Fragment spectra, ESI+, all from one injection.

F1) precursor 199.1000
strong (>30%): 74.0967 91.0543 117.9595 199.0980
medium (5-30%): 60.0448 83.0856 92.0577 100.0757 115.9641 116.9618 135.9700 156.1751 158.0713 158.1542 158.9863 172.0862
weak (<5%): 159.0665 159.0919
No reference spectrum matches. No confident formula. Retention time: 11.7 min.

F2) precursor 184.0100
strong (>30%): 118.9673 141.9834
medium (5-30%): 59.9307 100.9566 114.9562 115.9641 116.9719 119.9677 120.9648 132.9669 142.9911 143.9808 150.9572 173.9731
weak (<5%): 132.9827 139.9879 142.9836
Likely inorganic or metal-containing ion. Retention time: 11.6 min.

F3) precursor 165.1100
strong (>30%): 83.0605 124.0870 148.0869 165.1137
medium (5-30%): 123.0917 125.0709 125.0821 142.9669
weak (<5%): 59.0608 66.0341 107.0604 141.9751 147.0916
The ion at 83.0605 would be the monomer if this is a proton-bound dimer. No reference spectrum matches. No confident formula. Retention time: 11.8 min.

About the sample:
Acquired on: Q Exactive
Method: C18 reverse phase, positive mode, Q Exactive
Run type: blank
Study: ONR Primary - plasma
